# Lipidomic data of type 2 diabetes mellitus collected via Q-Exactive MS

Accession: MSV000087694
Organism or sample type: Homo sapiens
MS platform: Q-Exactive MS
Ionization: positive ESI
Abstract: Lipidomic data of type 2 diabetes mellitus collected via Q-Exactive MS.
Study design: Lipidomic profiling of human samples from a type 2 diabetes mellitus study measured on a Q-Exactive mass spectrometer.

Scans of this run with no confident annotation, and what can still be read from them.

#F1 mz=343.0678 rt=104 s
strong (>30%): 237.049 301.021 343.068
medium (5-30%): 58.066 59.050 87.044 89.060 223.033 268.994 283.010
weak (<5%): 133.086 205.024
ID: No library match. Formula: undetermined. Mass differences fit C3H6 to 301.021. Fragments with one fitting formula: 89.060 C4H9O2+, 87.044 C4H7O2+, 58.066 C3H8N+.

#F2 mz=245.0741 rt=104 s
strong (>30%): 245.074 [C7H14N2NaO6+ (precursor)]
medium (5-30%): 58.066 [C3H8N+] 85.029 [C4H5O2+] 128.071 [C6H10NO2+] 140.143 181.097 203.008 205.024
weak (<5%): 99.045 [C5H7O2+] 142.086 144.102 185.069 203.053 [C6H12NaO6+] 217.097
ID: Ion C7H14N2NaO6+, likely [M+Na]+ of C7H14N2O6; structure open. This ion alone may not settle the call. (p = 0.86)

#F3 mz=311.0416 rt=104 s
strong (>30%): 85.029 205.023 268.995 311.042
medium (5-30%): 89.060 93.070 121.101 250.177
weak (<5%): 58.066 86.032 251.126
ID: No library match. Formula: undetermined. Mass differences fit C3H6 to 268.995. Fragments with one fitting formula: 93.070 C7H9+, 89.060 C4H9O2+, 85.029 C4H5O2+.

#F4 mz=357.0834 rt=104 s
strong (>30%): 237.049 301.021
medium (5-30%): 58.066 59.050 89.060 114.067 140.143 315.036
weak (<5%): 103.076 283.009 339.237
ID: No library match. Formula: undetermined. Mass differences fit C4H8 to 301.021. Fragments with one fitting formula: 140.143 C9H18N+, 114.067 C4H8N3O+, 89.060 C4H9O2+.

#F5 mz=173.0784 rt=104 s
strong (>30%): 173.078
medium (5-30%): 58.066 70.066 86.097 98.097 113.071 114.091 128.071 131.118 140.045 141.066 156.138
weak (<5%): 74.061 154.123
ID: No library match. Formula: undetermined. Fragments with one fitting formula: 128.071 C6H10NO2+, 113.071 C5H9N2O+, 70.066 C4H8N+. Often a marker: 70.066 (proline immonium); isomers are possible.

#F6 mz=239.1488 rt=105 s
strong (>30%): 58.066 89.060 [C4H9O2+] 133.086 [C6H13O3+] 140.143
medium (5-30%): 116.968 126.128 239.148 [C10H23O6+ (precursor)]
weak (<5%): 177.111
ID: [M+H]+ of C10H22O6; a weak lead is pentaethylene glycol, OCCOCCOCCOCCOCCO or something close to it. (p = 0.64).
Possible structures for C10H22O6 [M+H]+ (probability): pentaethylene glycol, OCCOCCOCCOCCOCCO 49% | other 51%

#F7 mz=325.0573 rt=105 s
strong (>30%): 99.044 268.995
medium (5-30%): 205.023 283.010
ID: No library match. Formula: undetermined. Mass differences fit C3H6 to 283.010, C4H8 to 268.995. Fragments with one fitting formula: 99.044 C5H7O2+.

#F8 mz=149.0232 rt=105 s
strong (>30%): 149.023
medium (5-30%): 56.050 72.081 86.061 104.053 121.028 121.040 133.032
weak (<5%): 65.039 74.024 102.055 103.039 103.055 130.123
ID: Ion formula C8H5O3+; adduct and structure open.

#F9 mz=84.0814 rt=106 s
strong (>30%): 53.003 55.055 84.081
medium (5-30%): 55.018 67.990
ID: Ion formula probably C5H10N+.

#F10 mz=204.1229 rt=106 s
strong (>30%): 85.029 [C4H5O2+] 172.071 204.123 [C9H18NO4+ (precursor)]
medium (5-30%): 60.082 [C3H10N+] 72.045 [C3H6NO+] 101.071 104.071 [C4H10NO2+] 112.051 143.081 145.049 [C6H9O4+] 146.060 188.071
weak (<5%): 140.045
ID: [M]+ of C9H18NO4; a weak lead is Acetylcarnitine, CC(=O)OC(CC(=O)O)C[N+](C)(C)C or something close to it. (p = 0.54).
Possible structures for C9H18NO4 [M+H]+ (probability): Acetylcarnitine, CC(=O)OC(CC(=O)O)C[N+](C)(C)C 30% | other 70%

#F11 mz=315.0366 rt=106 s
strong (>30%): 85.029 [C4H5O2+] 315.037 [C7H18NaO8P2+ (precursor)]
medium (5-30%): 118.987 [CH5NaO3P+] 219.039 [C6H13NaO5P+] 283.010
weak (<5%): 58.066 60.082 86.032 97.005 140.143 189.028 255.158
ID: Ion C7H18NaO8P2+, likely [M+Na]+ of C7H18O8P2; structure open. (p = 0.85)

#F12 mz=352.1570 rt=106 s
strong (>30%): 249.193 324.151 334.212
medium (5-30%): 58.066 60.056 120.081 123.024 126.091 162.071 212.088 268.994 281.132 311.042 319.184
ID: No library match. Formula: undetermined. Fragments with one fitting formula: 126.091 C7H12NO+, 120.081 C8H10N+. Often a marker: 120.081 (phenylalanine immonium); isomers are possible.

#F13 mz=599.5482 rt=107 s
strong (>30%): 58.066 [C3H8N+] 140.143 [C9H18N+] 599.548 [C35H67N8+ (precursor)]
medium (5-30%): 348.286 460.411
weak (<5%): 374.303 [C20H36N7+] 486.428 [C28H52N7+] 487.423 [C27H51N8+]
ID: Ion formula probably C35H67N8+. (p = 0.70).
Possible structures for C35H66N8 [M+H]+ (probability): CC(C)(C)CC(C)(C)Nc1nc2nc(n1)N(C1CC(C)(C)NC(C)(C)C1)CCCCCCN2C1CC(C)(C)NC(C)(C)C1 16% | Cc1nc(NC2CCCCC2)nc(N(CCCCCCN(C)C2CC(C)(C)NC(C)(C)C2)C2CC(C)(C)NC(C)(C)C2)n1 10% | other 74%

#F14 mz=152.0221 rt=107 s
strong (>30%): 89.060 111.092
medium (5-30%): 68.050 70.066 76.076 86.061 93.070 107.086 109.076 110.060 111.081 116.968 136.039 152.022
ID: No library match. Formula: undetermined. Fragments with one fitting formula: 89.060 C4H9O2+. Often a marker: 89.060 (polyethylene glycol unit); isomers are possible.

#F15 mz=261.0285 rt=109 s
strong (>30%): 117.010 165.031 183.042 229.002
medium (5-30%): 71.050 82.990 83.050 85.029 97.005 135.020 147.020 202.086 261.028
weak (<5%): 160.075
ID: Reads as calcium adduct ion (CaC8H13O7+). (p = 0.67)

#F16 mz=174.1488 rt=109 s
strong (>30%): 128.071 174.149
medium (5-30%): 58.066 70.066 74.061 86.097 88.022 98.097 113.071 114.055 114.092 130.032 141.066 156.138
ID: Ion formula C9H20NO2+; adduct and structure open.

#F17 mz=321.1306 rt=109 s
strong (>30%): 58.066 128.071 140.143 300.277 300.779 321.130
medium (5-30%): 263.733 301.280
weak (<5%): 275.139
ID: Ion formula probably C12H26KO7+. This ion alone may not settle the call. Some main peaks are unassigned, so the spectrum may be mixed.

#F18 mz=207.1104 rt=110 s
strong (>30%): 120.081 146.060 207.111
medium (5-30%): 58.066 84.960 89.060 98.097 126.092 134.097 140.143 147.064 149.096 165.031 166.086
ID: Ion formula C9H16N2NaO2+; adduct and structure open. This ion alone may not settle the call.

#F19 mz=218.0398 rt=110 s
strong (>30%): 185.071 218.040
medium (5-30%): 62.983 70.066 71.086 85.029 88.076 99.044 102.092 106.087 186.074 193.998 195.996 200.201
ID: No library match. Formula: undetermined.

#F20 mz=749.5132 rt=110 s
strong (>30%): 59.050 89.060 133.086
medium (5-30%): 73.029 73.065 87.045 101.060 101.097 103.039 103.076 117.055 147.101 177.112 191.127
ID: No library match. Formula: undetermined. Fragments with one fitting formula: 133.086 C6H13O3+, 117.055 C5H9O3+, 103.076 C5H11O2+, 103.039 C4H7O3+, 101.097 C6H13O+, 101.060 C5H9O2+, 89.060 C4H9O2+, 87.045 C4H7O2+, 73.065 C4H9O+, 73.029 C3H5O2+. Often a marker: 133.086 (polyethylene glycol unit), 89.060 (polyethylene glycol unit); isomers are possible.

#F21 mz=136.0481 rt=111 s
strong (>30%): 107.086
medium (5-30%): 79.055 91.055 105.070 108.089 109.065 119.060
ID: Ion formula probably C4H7N3NaO+. A better scan would help confirm this. Some main peaks are unassigned, so the spectrum may be mixed.

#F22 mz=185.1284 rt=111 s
strong (>30%): 126.091 [C7H12NO+]
medium (5-30%): 84.081 [C5H10N+] 84.960 98.061 [C5H8NO+] 99.081 [C6H11O+] 106.065 [C7H8N+] 107.086 [C8H11+] 109.065 [C7H9O+] 113.060 [C6H9O2+] 121.101 125.096 [C8H13O+] 125.107 [C7H13N2+] 143.118 [C7H15N2O+] 185.129 [C9H17N2O2+ (precursor)]
ID: Ion C9H17N2O2+, likely [M+H]+ of C9H16N2O2; structure open. A better scan would help confirm this. (p = 0.83).
Possible structures for C9H16N2O2 [M+H]+ (probability): N-[3-(2-oxopyrrolidin-1-yl)propyl]acetamide, CC(=O)NCCCN1CCCC1=O 40% | other 60%

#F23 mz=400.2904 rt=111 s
strong (>30%): 59.050 [C3H7O+] 89.060 [C4H9O2+] 103.076 [C5H11O2+] 119.049 [C8H7O+] 147.101 [C7H15O3+] 383.264
medium (5-30%): 58.066 87.045 [C4H7O2+] 101.060 [C5H9O2+] 133.086 [C6H13O3+] 161.117 [C8H17O3+] 191.127 [C9H19O4+] 205.143 [C10H21O4+] 249.169
ID: Ion C18H42NO8+, likely [M+NH4]+ of C18H38O8; structure open. Likely class: Organooxygen compounds. (p = 0.81)

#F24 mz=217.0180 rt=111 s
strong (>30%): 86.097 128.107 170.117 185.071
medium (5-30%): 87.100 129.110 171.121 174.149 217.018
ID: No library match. Formula: undetermined.

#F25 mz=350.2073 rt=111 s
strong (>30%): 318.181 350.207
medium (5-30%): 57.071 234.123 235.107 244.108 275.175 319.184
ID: Ion C18H28N3O4+, likely [M+H]+ of C18H27N3O4; structure open.

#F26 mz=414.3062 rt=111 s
strong (>30%): 59.050 [C3H7O+] 89.060 [C4H9O2+] 103.076 [C5H11O2+] 397.280 [C19H41O8+]
medium (5-30%): 58.066 87.044 [C4H7O2+] 101.060 [C5H9O2+] 101.096 [C6H13O+] 117.091 [C6H13O2+] 133.086 [C6H13O3+] 147.101 [C7H15O3+] 161.117 [C8H17O3+] 205.143 [C10H21O4+] 219.159 [C11H23O4+]
ID: Ion C19H44NO8+, likely [M+NH4]+ of C19H40O8; structure open. Likely class: Organooxygen compounds. (p = 0.88).
Possible structures for C19H40O8 [M+NH4]+ (probability): CCCCOCCOCCOCCOCCOCCOCCOCCOC 23% | other 77%

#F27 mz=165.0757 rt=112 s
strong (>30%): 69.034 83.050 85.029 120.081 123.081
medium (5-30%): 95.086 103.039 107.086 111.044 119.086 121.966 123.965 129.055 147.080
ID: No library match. Formula: undetermined. Mass differences fit 2 H2O to 129.055, 3 H2O to 111.044. Fragments with one fitting formula: 103.039 C4H7O3+, 95.086 C7H11+.

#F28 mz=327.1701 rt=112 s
strong (>30%): 120.081 [C8H10N+] 180.102 [C10H14NO2+]
medium (5-30%): 85.029 [C4H5O2+] 99.044 [C5H7O2+] 327.172 [C19H23N2O3+ (precursor)]
ID: Likely COC(=O)C(Cc1ccccc1)NC(=O)C(N)Cc1ccccc1 or a close isomer (C19H22N2O3, [M+H]+). Likely class: Carboxylic acids and derivatives. (p = 0.77).
Possible structures for C19H22N2O3 [M+H]+ (probability): COC(=O)C(Cc1ccccc1)NC(=O)C(N)Cc1ccccc1 77% | other 23%

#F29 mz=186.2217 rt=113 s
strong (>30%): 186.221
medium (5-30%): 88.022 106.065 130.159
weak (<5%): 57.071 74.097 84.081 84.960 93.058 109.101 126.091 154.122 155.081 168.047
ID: Ion formula C12H28N+; adduct and structure open.
